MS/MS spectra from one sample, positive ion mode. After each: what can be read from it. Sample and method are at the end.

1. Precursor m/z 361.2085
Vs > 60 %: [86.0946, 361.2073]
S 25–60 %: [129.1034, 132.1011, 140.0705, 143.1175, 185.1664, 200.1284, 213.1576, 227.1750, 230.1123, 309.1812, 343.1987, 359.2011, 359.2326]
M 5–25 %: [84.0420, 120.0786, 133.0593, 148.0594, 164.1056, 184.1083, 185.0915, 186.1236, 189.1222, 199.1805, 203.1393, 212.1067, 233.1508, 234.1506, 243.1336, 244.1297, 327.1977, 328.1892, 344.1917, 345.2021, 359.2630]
Best ion formula, uncertain: C15H29N4O6+. This scan alone may not settle the call. Retention 1.9 min.

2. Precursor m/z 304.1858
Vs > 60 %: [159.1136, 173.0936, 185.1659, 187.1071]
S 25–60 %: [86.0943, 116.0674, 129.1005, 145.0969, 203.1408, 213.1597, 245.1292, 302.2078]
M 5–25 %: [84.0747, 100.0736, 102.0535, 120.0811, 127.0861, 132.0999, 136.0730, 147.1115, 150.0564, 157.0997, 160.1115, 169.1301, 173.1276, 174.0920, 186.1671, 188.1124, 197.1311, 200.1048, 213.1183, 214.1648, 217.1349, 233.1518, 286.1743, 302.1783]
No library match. Formula: undetermined. Losses from the precursor: H2O to 286.1743. Small ions: 173.1276 C8H17N2O2+, 147.1115 C6H15N2O2+, 127.0861 C6H11N2O+. Retention 1.9 min.

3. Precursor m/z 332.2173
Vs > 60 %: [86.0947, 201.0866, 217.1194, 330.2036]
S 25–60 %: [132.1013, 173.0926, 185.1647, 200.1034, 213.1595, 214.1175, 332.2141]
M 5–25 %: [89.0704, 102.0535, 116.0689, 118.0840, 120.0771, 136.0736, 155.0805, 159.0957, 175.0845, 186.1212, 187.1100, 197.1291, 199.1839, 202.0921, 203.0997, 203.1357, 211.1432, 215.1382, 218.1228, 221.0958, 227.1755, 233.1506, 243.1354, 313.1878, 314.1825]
Ion C15H30N3O5+, likely [M+H]+ of C15H29N3O5; structure open. Likely class: Polypeptides. This scan alone may not settle the call. Retention 1.9 min.
Structure candidates for C15H29N3O5 [M+H]+, most likely first: Ile-Val-Thr, CCC(C)C(N)C(=O)NC(C(=O)NC(C(=O)O)C(C)O)C(C)C, p=0.21 | Leu-Val-Thr, CC(C)CC(N)C(=O)NC(C(=O)NC(C(=O)O)C(C)O)C(C)C, p=0.17 | something else, p=0.62

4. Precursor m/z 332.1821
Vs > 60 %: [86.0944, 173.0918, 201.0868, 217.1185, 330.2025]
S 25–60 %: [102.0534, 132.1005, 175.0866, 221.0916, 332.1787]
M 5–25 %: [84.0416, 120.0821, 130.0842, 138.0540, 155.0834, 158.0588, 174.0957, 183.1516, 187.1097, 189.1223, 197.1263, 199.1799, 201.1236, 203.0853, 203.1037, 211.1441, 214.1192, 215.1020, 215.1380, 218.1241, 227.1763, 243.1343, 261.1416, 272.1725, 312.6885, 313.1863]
Best ion formula, uncertain: C14H26N3O6+. This scan alone may not settle the call. Retention 2.0 min.

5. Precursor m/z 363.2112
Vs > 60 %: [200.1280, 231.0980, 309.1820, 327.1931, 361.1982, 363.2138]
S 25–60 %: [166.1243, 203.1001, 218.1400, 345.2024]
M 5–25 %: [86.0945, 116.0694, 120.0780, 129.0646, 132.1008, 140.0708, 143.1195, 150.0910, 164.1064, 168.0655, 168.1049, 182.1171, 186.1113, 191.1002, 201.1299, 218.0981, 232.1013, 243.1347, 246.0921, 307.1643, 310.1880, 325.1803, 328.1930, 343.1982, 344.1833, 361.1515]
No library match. Formula: undetermined. Small ions: 164.1064 C10H14NO+, 150.0910 C9H12NO+, 129.0646 C5H9N2O2+, 116.0694 C5H10NO2+. Retention 2.0 min.

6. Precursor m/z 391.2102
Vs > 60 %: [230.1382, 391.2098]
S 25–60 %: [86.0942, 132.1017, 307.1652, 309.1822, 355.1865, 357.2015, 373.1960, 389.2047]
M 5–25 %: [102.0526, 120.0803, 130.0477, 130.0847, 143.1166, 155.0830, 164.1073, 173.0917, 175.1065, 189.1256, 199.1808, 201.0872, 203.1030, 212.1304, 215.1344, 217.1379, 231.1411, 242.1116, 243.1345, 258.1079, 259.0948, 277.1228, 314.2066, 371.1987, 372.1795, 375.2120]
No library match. Formula: undetermined. Losses from the precursor: 2 H2O to 355.1865. Small ions: 132.1017 C6H14NO2+, 120.0803 C8H10N+. Retention 2.0 min.

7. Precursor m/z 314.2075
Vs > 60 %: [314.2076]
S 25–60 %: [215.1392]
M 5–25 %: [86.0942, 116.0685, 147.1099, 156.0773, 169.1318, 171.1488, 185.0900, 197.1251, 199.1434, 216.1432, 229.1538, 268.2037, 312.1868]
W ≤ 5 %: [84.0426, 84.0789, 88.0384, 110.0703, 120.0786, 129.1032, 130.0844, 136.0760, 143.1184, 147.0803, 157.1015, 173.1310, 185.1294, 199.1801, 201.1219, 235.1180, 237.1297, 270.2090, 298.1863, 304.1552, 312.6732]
Best ion formula, uncertain: C15H28N3O4+. This scan alone may not settle the call. Retention 2.0 min.

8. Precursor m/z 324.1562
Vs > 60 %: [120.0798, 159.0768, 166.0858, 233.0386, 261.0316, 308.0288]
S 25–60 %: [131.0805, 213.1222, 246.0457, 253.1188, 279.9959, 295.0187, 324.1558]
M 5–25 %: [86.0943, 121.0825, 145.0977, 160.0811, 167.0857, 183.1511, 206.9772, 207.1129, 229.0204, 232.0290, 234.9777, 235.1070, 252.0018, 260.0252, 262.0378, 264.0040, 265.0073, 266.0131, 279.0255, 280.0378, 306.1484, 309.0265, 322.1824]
Ion formula C15H22N3O5+; adduct and structure open. This scan alone may not settle the call. Some main peaks are unassigned, so the spectrum may be mixed. Retention 2.0 min.

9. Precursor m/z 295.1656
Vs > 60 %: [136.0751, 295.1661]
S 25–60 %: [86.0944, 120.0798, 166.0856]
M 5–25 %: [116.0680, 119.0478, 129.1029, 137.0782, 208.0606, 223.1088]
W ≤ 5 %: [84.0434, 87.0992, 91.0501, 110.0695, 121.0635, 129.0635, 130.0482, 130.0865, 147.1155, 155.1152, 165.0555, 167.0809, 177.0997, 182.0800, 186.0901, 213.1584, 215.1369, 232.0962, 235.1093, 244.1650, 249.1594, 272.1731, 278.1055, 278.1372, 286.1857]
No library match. Formula: undetermined. Small ions: 136.0751 C8H10NO+, 120.0798 C8H10N+. Retention 2.1 min.

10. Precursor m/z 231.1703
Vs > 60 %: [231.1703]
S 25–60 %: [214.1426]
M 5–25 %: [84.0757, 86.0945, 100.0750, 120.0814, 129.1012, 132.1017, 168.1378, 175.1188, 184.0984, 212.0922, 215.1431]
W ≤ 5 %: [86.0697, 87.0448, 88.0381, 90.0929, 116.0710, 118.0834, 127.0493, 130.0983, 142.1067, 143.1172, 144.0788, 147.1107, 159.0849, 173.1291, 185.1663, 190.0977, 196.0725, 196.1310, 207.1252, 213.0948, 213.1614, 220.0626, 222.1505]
Ion formula C11H23N2O3+; adduct and structure open. This scan alone may not settle the call. Retention 2.1 min.

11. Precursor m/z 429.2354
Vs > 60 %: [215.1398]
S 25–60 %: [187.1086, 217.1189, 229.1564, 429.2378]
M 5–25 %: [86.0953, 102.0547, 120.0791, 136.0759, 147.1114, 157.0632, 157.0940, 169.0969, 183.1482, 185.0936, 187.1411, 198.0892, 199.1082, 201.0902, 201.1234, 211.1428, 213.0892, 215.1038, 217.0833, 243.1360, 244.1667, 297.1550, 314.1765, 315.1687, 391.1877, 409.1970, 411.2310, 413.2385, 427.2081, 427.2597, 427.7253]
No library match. Formula: undetermined. Small ions: 147.1114 C6H15N2O2+, 102.0547 C4H8NO2+, 86.0953 C5H12N+. Retention 2.1 min.

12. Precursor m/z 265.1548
Vs > 60 %: [120.0799, 265.1553]
M 5–25 %: [104.0517, 121.0844, 219.1491]
W ≤ 5 %: [86.0948, 106.0475, 118.0849, 124.0737, 143.1176, 147.1108, 152.0724, 175.1188, 220.1475, 247.1441, 263.1423]
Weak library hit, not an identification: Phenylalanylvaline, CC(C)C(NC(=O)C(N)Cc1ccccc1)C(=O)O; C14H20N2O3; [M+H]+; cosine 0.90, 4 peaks. Candidate ion formulas, none certain: C14H21N2O3+ (score 0.93, explains 50%). Top candidate: [M+H]+ of C14H20N2O3. Small ions: 120.0799 C8H10N+. Retention 2.1 min.

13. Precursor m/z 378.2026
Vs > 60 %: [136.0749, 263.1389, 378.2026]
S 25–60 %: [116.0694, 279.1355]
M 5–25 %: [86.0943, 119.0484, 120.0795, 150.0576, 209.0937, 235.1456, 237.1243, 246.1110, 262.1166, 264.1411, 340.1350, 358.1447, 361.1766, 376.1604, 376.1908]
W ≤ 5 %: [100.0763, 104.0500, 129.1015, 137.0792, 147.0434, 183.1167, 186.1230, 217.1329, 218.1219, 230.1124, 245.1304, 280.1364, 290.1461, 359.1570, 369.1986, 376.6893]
Tentatively Val-Tyr-Pro, CC(C)C(N)C(=O)NC(Cc1ccc(O)cc1)C(=O)N1CCCC1C(=O)O or a related isomer (C19H27N3O5, [M+H]+). Likely class: Carboxylic acids and derivatives. Retention 2.1 min.
Structure candidates for C19H27N3O5 [M+H]+, most likely first: Val-Tyr-Pro, CC(C)C(N)C(=O)NC(Cc1ccc(O)cc1)C(=O)N1CCCC1C(=O)O, p=0.14 | Tyr-Val-Pro, CC(C)C(NC(=O)C(N)Cc1ccc(O)cc1)C(=O)N1CCCC1C(=O)O, p=0.04 | something else, p=0.82

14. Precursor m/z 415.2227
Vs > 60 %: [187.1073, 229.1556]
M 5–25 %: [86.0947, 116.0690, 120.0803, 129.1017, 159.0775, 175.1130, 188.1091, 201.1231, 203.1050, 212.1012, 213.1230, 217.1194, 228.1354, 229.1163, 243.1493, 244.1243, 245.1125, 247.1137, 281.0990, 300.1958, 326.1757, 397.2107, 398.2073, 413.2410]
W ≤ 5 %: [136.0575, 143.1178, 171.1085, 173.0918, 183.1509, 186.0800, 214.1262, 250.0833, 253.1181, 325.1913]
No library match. Formula: undetermined. Small ions: 129.1017 C6H13N2O+, 120.0803 C8H10N+. Retention 2.1 min.

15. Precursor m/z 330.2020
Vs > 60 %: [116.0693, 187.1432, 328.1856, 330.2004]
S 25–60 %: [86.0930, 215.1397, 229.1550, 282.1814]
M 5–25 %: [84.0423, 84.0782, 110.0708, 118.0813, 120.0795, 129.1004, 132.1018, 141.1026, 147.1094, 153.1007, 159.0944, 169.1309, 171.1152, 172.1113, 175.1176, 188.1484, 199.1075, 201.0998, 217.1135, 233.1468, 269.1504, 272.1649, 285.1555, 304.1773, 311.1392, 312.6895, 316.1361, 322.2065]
Ion formula C15H28N3O5+; adduct and structure open. This scan alone may not settle the call. Retention 2.1 min.

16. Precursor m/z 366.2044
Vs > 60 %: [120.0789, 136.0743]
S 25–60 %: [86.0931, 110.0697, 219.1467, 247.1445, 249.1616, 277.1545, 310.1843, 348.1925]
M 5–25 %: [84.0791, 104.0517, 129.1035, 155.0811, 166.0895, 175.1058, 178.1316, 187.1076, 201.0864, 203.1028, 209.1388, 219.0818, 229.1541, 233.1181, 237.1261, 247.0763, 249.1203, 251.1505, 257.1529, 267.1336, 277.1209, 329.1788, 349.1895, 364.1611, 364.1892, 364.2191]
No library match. Formula: undetermined. Losses from the precursor: H2O to 348.1925. Small ions: 155.0811 C7H11N2O2+. Retention 2.1 min.

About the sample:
Sample origin: Mus musculus
Mass spectrometer: maXis
Preparation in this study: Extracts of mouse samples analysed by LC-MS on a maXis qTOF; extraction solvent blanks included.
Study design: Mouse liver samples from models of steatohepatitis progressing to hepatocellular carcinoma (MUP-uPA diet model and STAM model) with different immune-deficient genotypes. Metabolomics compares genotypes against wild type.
Sample metadata: genotype: Iga knockout; model: MUP-uPA
Study: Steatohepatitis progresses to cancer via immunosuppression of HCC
Tags: HCC, NAFLD, NASH
Repository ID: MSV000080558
